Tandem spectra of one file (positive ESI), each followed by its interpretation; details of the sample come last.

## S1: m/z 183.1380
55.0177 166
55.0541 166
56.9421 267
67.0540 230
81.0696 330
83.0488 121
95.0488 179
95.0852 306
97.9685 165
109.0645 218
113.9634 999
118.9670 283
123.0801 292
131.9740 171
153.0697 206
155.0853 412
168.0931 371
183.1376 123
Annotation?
Likely formula C11H18O2 ([M+H]+, ion C11H19O2+). Retention time: 521 s.

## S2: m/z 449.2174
191.1063 128 C12H15O2+
283.1331 137 C18H19O3+
297.1484 170 C19H21O3+
311.1273 162
311.1643 177 C20H23O3+
329.1379 140 C19H21O5+
339.1588 198 C21H23O4+
357.1327 145
357.1695 214 C21H25O5+ (loss of C3H8O3)
371.1852 191 C22H27O5+ (loss of C2H6O3)
385.1645 150 C22H25O6+ (loss of C2H8O2)
389.1961 161 C22H29O6+ (loss of C2H4O2)
399.1802 223 C23H27O6+ (loss of CH6O2)
417.1546 190
417.1906 302 C23H29O7+ (loss of CH4O)
431.2067 205 C24H31O7+ (loss of H2O)
431.2428 138
449.2162 999 precursor
What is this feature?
Tentative composition C24H33O8+. Retention time: 521 s.

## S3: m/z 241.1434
55.0178 158 C3H3O+
67.0541 187 C5H7+
81.0697 147 C6H9+
83.0489 359 C5H7O+
93.0697 197 C7H9+
109.1010 140 C8H13+
111.0439 999 C6H7O2+
111.0803 264 C7H11O+
115.0388 146 C5H7O3+
121.1010 181 C9H13+
135.1167 258 C10H15+
145.1010 166 C11H13+ (loss of C2H8O4)
153.1272 553 C10H17O+ (loss of C3H4O3)
163.1116 553 C11H15O+ (loss of C2H6O3)
181.1221 658 C11H17O2+ (loss of C2H4O2)
191.1064 429 C12H15O2+ (loss of CH6O2)
209.1170 218 C12H17O3+ (loss of CH4O)
227.1275 288 C12H19O4+ (loss of CH2)
What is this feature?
Likely formula C13H20O4 ([M+H]+, ion C13H21O4+). Retention time: 525 s.
Possible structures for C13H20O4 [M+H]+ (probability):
methyl 7-(3-hydroxy-5-oxocyclopenten-1-yl)heptanoate, COC(=O)CCCCCCC1=CC(O)CC1=O (0.09)
methyl 7-(2,5-dioxocyclopentyl)heptanoate, COC(=O)CCCCCCC1C(=O)CCC1=O (0.09)
methyl 7-(2-methyl-5-oxo-2H-furan-4-yl)heptanoate, COC(=O)CCCCCCC1=CC(C)OC1=O (0.04)
methyl 7-(4-hydroxy-5-oxocyclopenten-1-yl)heptanoate, COC(=O)CCCCCCC1=CCC(O)C1=O (0.04)
not listed (0.74)

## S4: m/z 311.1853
81.0695 512 C6H9+
91.0539 722 C7H7+
95.0488 570 C6H7O+
111.0801 572 C7H11O+
145.1008 547 C11H13+
205.1218 615 C13H17O2+
209.1168 679 C12H17O3+
215.1427 513 C15H19O+ (loss of C2H8O4)
223.1114 523 C16H15O+ (loss of CH12O4)
233.1531 687 C15H21O2+ (loss of C2H6O3)
237.1267 559
237.1480 634 C14H21O3+ (loss of C3H6O2)
247.1325 999 C15H19O3+ (loss of C2H8O2)
251.1062 757
251.1427 754
251.1636 836 C15H23O3+ (loss of C2H4O2)
279.1586 868 C16H23O4+ (loss of CH4O)
311.1832 735 precursor
Best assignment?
Likely formula C17H26O5 ([M+H]+, ion C17H27O5+). Retention time: 527 s.

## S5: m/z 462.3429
86.0961 21 C5H12N+
104.1065 489 C5H14NO+
119.0851 24 C9H11+
132.1014 116 C6H14NO2+
135.0799 24 C9H11O+
159.0796 20 C11H11O+
173.0954 24 C12H13O+
385.2001 22
413.1957 26
427.2097 23
430.2233 22
445.1857 25
445.2209 28
462.3415 999 precursor
Annotation?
[M+H]+ of C24H47NO7; a weak lead is LDGCC 14:0, CCCCCCCCCCCCCC(=O)OCC(O)COC(OCC[N+](C)(C)C)C(=O)[O-] or something close to it. This scan alone may not settle the call. Retention time: 529 s.
Possible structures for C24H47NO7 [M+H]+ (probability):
LDGCC 14:0, CCCCCCCCCCCCCC(=O)OCC(O)COC(OCC[N+](C)(C)C)C(=O)[O-] (0.59)
not listed (0.41)

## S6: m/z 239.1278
57.0334 182 C3H5O+
67.0541 110 C5H7+
81.0697 222 C6H9+
93.0697 153 C7H9+
95.0853 214 C7H11+
97.0645 202 C6H9O+
105.0697 157 C8H9+
111.0439 121 C6H7O2+
119.0853 206 C9H11+
121.1009 164 C9H13+
123.0802 264 C8H11O+
133.1010 149 C10H13+
161.1322 375 C12H17+ (loss of CH2O4)
165.0907 210 C10H13O2+ (loss of C3H6O2)
179.1427 149
189.1271 119
207.1376 999
211.1690 181
Best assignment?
Likely formula C13H18O4 ([M+H]+, ion C13H19O4+). Retention time: 529 s.

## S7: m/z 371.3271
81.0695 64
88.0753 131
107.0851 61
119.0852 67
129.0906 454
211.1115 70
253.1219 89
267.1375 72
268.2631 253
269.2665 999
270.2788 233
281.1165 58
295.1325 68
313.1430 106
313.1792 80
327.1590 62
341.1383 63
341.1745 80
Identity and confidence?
Fragments with one fitting formula: 129.0906 C7H13O2+, 119.0852 C9H11+, 107.0851 C8H11+, 88.0753 C4H10NO+, 81.0695 C6H9+. Formula: undetermined. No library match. Retention time: 531 s.

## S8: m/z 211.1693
55.0541 310 C4H7+
57.0333 999 C3H5O+
67.0540 371 C5H7+
69.0696 353 C5H9+
79.0539 305 C6H7+
81.0696 890 C6H9+
93.0696 605 C7H9+
95.0852 760 C7H11+
105.0696 406 C8H9+
119.0852 450
121.1009 483 C9H13+ (loss of C4H10O2)
133.1010 426 C10H13+ (loss of C3H10O2)
135.1166 328 C10H15+ (loss of C3H8O2)
155.0854 515
168.0932 361
169.1010 640
183.1166 460
196.0879 324
Annotation?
Likely formula C13H22O2 ([M+H]+, ion C13H23O2+). Retention time: 532 s.

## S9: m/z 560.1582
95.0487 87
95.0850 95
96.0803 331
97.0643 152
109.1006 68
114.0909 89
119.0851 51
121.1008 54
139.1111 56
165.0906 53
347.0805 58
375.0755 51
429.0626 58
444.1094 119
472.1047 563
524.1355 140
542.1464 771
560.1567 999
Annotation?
Neutral losses: H2O to 542.1464, 2 H2O to 524.1355. Ranked ion formulas (unconfirmed): C27H30NO10S+ 0.83. Top candidate: [M+H]+ of C27H29NO10S. Under C27H30NO10S+: fragments: 542.1464 C27H28NO9S+, 524.1355 C27H26NO8S+, 472.1047 C23H22NO8S+, 444.1094 C22H22NO7S+, 429.0626 C21H17O8S+, 165.0906 C10H13O2+, 139.1111 C9H15O+, 121.1008 C9H13+, 119.0851 C9H11+, 114.0909 C6H12NO+, 109.1006 C8H13+, 97.0643 C6H9O+, 96.0803 C6H10N+, 95.0850 C7H11+, 95.0487 C6H7O+. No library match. Retention time: 534 s.

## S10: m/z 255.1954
57.0697 480 C4H9+
93.0694 461 C7H9+
95.0851 619 C7H11+
102.0004 616
107.0851 600 C8H11+
109.1007 441 C8H13+
121.1007 617 C9H13+
139.0749 423 C8H11O2+
157.1007 445 C12H13+ (loss of C3H14O3)
177.1270 645 C12H17O+ (loss of C3H10O2)
181.1007 520
195.1163 999
195.1375 820 C12H19O2+ (loss of C3H8O)
209.1319 464
213.1268 501
214.1254 547
223.1323 715
227.1423 435
Which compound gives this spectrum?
Likely formula C15H26O3 ([M+H]+, ion C15H27O3+). Retention time: 534 s.
Possible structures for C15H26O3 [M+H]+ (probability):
6-Acetoxydihydrotheaspirane, CC(=O)OC1(C)CCCC(C)(C)C12CCC(C)O2 (0.10)
not listed (0.90)

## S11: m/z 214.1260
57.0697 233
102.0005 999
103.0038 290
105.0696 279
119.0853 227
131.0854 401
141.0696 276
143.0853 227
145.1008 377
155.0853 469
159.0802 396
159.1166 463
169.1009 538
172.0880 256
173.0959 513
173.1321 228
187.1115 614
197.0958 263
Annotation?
Composition C11H20NOS+; not identified further. Much of the strong signal is not assigned to this ion. Retention time: 534 s.

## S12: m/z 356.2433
90.0546 917 C3H8NO2+
93.0695 386 C7H9+
95.0852 738 C7H11+
107.0852 352 C8H11+
109.1009 363 C8H13+
119.0853 314 C9H11+
133.1010 331 C10H13+
172.1328 446 C9H18NO2+
221.1168 390
261.1482 385 C16H21O3+ (loss of C3H13NO2)
279.1588 307 C16H23O4+ (loss of C3H11NO)
282.2216 397
289.1429 338
297.1481 504
307.1538 463
324.2169 379 C18H30NO4+ (loss of CH4O)
328.2270 999
356.2420 319 precursor
What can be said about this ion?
Tentative composition C19H34NO5+. Retention time: 534 s.

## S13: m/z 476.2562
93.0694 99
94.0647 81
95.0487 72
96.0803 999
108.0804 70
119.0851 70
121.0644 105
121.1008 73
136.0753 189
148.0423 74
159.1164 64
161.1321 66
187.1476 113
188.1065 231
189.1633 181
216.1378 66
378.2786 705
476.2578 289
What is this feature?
Neutral losses: H3PO4 to 378.2786. Fragments with one fitting formula: 161.1321 C12H17+, 159.1164 C12H15+, 136.0753 C8H10NO+, 121.1008 C9H13+, 121.0644 C8H9O+, 119.0851 C9H11+, 108.0804 C7H10N+, 96.0803 C6H10N+, 95.0487 C6H7O+, 94.0647 C6H8N+, 93.0694 C7H9+. Often a marker: 136.0753 (tyrosine immonium); isomers are possible. Ranked ion formulas (unconfirmed): C26H39NO5P+ 0.29. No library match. Retention time: 536 s.

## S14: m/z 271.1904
57.0332 304 C3H5O+
81.0695 181 C6H9+
93.0695 123 C7H9+
95.0487 235 C6H7O+
95.0851 177 C7H11+
107.0852 131 C8H11+
119.0851 190 C9H11+
121.1008 192 C9H13+
133.1008 135 C10H13+
169.1008 173 C13H13+
175.1477 163 C13H19+ (loss of C2H8O4)
183.1164 192 C14H15+ (loss of CH12O4)
197.1321 139
211.1114 294
211.1478 183
211.1689 483 C13H23O2+ (loss of C2H4O2)
221.1532 559 C14H21O2+ (loss of CH6O2)
239.1637 999 C14H23O3+ (loss of CH4O)
Best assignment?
Likely formula C15H26O4 ([M+H]+, ion C15H27O4+). Retention time: 538 s.

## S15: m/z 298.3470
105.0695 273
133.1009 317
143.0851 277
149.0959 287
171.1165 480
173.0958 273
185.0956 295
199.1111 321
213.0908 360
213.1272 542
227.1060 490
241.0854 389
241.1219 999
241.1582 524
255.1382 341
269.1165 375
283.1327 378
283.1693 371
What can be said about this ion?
Tentative composition C20H44N+. Much of the strong signal is not assigned to this ion. Retention time: 540 s.

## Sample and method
MS platform: Orbitrap Fusion Lumos
Study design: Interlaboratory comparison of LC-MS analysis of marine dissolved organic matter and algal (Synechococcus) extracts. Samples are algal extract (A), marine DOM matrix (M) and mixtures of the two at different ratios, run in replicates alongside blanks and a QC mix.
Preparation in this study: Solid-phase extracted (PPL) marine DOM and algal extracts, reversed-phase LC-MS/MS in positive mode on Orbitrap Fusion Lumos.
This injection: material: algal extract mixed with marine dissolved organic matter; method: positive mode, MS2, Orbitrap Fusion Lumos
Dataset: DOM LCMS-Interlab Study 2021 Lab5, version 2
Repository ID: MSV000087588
